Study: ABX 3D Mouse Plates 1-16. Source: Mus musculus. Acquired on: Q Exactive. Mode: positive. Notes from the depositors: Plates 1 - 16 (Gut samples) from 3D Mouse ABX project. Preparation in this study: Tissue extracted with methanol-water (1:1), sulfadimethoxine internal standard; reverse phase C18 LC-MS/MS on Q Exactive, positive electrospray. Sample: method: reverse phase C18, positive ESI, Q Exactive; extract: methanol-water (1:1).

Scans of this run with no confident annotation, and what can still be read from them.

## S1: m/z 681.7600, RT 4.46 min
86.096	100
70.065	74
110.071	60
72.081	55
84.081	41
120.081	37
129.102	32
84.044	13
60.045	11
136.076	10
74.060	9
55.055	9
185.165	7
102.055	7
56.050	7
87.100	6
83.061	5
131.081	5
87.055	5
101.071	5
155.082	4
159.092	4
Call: By mass alone: 136.076 C8H10NO+, 129.102 C6H13N2O+, 120.081 C8H10N+, 110.071 C5H8N3+, 102.055 C4H8NO2+, 86.096 C5H12N+, 84.081 C5H10N+, 84.044 C4H6NO+, 83.061 C4H7N2+, 74.060 C3H8NO+, 72.081 C4H10N+, 70.065 C4H8N+, 60.045 C2H6NO+, 56.050 C3H6N+, 55.055 C4H7+. No confident formula. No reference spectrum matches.

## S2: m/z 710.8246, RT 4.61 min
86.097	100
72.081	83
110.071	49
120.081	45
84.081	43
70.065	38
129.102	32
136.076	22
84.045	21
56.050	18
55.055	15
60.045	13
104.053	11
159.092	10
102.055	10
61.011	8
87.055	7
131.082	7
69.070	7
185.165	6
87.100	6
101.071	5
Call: By mass alone: 159.092 C10H11N2+, 136.076 C8H10NO+, 131.082 C5H11N2O2+, 129.102 C6H13N2O+, 120.081 C8H10N+, 110.071 C5H8N3+, 102.055 C4H8NO2+, 101.071 C4H9N2O+, 87.055 C3H7N2O+, 86.097 C5H12N+, 84.081 C5H10N+, 84.045 C4H6NO+, 72.081 C4H10N+, 70.065 C4H8N+, 69.070 C5H9+, 60.045 C2H6NO+, 56.050 C3H6N+, 55.055 C4H7+. No confident formula. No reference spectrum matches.

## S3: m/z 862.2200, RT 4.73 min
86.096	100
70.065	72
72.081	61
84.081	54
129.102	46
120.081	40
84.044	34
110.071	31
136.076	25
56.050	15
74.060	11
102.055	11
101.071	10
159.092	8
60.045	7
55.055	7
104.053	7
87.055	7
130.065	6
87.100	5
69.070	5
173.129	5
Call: By mass alone: 159.092 C10H11N2+, 136.076 C8H10NO+, 130.065 C9H8N+, 129.102 C6H13N2O+, 120.081 C8H10N+, 110.071 C5H8N3+, 102.055 C4H8NO2+, 101.071 C4H9N2O+, 87.055 C3H7N2O+, 86.096 C5H12N+, 84.081 C5H10N+, 84.044 C4H6NO+, 74.060 C3H8NO+, 72.081 C4H10N+, 70.065 C4H8N+, 69.070 C5H9+, 60.045 C2H6NO+, 56.050 C3H6N+, 55.055 C4H7+. No confident formula. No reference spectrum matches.

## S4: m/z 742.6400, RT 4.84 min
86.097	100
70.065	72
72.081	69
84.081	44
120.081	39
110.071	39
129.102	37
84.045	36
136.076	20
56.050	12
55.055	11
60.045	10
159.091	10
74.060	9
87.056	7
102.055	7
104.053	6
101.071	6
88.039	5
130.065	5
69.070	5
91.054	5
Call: By mass alone: 159.091 C10H11N2+, 136.076 C8H10NO+, 129.102 C6H13N2O+, 120.081 C8H10N+, 110.071 C5H8N3+, 102.055 C4H8NO2+, 101.071 C4H9N2O+, 88.039 C3H6NO2+, 87.056 C3H7N2O+, 86.097 C5H12N+, 84.081 C5H10N+, 84.045 C4H6NO+, 74.060 C3H8NO+, 72.081 C4H10N+, 70.065 C4H8N+, 60.045 C2H6NO+, 56.050 C3H6N+, 55.055 C4H7+. No confident formula. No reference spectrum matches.

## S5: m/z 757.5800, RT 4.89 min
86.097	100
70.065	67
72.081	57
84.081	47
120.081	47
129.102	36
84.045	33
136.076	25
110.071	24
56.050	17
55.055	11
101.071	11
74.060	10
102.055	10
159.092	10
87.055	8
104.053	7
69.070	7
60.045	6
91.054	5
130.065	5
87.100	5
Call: By mass alone: 159.092 C10H11N2+, 136.076 C8H10NO+, 129.102 C6H13N2O+, 120.081 C8H10N+, 110.071 C5H8N3+, 102.055 C4H8NO2+, 101.071 C4H9N2O+, 91.054 C7H7+, 87.055 C3H7N2O+, 86.097 C5H12N+, 84.081 C5H10N+, 84.045 C4H6NO+, 74.060 C3H8NO+, 72.081 C4H10N+, 70.065 C4H8N+, 69.070 C5H9+, 60.045 C2H6NO+, 56.050 C3H6N+, 55.055 C4H7+. Formula candidates: C39H77N6O8+ (score 0.11, explains 97%). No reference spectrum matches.

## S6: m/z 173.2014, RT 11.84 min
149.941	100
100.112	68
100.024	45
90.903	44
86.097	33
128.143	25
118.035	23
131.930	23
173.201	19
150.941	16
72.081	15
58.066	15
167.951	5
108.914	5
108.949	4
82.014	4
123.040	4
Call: Best ion formula, uncertain: C10H25N2+. This spectrum alone may not be enough to confirm it. Some main peaks are unassigned, so the spectrum may be mixed.
